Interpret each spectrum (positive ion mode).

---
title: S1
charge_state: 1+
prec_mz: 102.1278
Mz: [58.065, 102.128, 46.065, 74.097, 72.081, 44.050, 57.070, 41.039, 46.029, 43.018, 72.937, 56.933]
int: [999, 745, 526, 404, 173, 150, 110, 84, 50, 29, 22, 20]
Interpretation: Likely Triethylamine, CCN(CC)CC (C6H15N, [M+H]+). (p = 0.80).
Peaks: 41.039 C3H5+ (loss of C3H11N) | 44.050 C2H6N+ (loss of C4H10) | 46.065 C2H8N+ (loss of C4H8) | 57.070 C4H9+ (loss of C2H7N) | 58.065 C3H8N+ (loss of C3H8) | 72.081 C4H10N+ (loss of C2H6) | 74.097 C4H12N+ (loss of C2H4) | 102.128 C6H16N+ (precursor)
Chance of each structure for C6H15N [M+H]+: 0.80 Triethylamine, CCN(CC)CC | 0.20 not listed

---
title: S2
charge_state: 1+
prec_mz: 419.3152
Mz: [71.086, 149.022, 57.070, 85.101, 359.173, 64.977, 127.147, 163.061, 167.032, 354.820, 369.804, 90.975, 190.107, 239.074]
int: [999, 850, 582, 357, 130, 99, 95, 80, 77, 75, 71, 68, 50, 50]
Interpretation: Ion formula probably C26H43O4+. The call may need more than this one scan. (p = 0.73).
Peaks: 57.070 C4H9+ | 71.086 C5H11+ | 85.101 C6H13+ | 127.147 C9H19+

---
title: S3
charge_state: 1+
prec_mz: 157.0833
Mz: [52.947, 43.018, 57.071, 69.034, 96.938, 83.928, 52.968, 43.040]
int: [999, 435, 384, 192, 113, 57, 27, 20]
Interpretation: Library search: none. No formula scored well. Low-mass fragments fit 57.071 C4H9+.

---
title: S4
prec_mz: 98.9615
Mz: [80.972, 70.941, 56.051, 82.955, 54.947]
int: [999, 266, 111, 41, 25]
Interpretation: Likely inorganic or metal-containing ion. (p = 0.80).

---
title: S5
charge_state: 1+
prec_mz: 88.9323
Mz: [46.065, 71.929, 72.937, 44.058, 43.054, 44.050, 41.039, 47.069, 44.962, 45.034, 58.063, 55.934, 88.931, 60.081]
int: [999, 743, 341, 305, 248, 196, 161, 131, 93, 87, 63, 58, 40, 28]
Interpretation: Reads as iron adduct ion (FeHO2+). (p = 0.97).

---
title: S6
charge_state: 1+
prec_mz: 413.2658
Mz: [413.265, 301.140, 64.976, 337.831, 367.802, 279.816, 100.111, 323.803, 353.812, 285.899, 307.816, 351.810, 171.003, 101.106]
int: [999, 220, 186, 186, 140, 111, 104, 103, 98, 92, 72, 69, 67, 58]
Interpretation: Ion formula probably C24H38NaO4+.

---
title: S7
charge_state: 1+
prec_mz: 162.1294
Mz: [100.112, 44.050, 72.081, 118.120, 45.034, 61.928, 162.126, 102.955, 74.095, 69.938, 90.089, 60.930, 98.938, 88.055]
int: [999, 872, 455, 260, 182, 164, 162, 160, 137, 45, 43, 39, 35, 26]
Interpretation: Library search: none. No formula scored well. Low-mass fragments fit 100.112 C6H14N+, 72.081 C4H10N+, 44.050 C2H6N+.

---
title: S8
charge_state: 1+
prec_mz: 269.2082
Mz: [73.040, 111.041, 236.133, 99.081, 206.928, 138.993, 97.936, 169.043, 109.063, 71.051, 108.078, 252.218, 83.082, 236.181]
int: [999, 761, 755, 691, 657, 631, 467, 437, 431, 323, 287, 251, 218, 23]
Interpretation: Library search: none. No formula scored well.

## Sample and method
Organism or sample type: Homo sapiens
MS platform: 6545 Q-TOF LC/MS
Data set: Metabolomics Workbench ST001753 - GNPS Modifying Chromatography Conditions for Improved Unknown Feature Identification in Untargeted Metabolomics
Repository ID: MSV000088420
